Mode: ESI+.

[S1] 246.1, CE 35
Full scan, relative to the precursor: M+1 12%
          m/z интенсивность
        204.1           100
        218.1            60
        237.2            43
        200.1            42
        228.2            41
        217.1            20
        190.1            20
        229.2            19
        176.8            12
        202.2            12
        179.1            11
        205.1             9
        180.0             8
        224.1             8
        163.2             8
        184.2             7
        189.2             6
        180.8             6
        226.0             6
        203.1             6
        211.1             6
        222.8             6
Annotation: Ion formula probably C13H16N3O2+. A better scan would help confirm this. Retention time: 16.5 min.

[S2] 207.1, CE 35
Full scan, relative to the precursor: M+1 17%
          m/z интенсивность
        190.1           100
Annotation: Composition C12H19N2O+; not identified further. A better scan would help confirm this. Retention time: 16.6 min.

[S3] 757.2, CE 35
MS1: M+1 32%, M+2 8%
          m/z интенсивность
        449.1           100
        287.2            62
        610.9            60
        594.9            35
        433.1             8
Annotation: Composition C33H41O20+; not identified further. A better scan would help confirm this. Retention time: 17.2 min.

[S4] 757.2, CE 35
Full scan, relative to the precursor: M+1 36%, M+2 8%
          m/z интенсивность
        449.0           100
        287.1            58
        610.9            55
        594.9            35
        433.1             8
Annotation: Composition C33H41O20+; not identified further. A better scan would help confirm this. Retention time: 17.2 min.

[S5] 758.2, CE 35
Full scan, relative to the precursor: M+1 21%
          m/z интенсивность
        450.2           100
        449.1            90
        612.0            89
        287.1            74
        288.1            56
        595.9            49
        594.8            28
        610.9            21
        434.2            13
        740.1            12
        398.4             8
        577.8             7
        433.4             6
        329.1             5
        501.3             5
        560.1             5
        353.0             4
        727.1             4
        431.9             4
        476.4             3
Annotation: Ion formula probably C33H41O20+. The selected precursor is its M+1 isotope peak. Retention time: 17.2 min.

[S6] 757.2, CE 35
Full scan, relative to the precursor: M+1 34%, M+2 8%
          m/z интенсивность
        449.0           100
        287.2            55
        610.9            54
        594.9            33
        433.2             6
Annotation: Composition C33H41O20+; not identified further. A better scan would help confirm this. Retention time: 17.2 min.

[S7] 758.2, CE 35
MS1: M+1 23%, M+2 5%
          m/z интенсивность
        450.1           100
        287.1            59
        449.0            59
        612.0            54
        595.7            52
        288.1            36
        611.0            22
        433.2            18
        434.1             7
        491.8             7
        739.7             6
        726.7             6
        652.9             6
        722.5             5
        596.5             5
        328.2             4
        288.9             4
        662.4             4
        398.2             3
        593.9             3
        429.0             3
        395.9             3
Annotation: Ion formula probably C33H41O20+. The selected precursor is its M+1 isotope peak. Retention time: 17.2 min.

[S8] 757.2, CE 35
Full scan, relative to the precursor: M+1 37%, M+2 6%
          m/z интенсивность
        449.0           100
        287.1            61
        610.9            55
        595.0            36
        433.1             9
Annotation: Composition C33H41O20+; not identified further. A better scan would help confirm this. Retention time: 17.3 min.

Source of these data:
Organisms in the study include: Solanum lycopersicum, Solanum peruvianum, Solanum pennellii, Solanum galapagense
Mass spectrometer: LTQ-FT (Thermo Fisher Scientific)
Run details: organism: Solanum lycopersicum; tissue: fruit; cultivar: Micro-Tom
Study: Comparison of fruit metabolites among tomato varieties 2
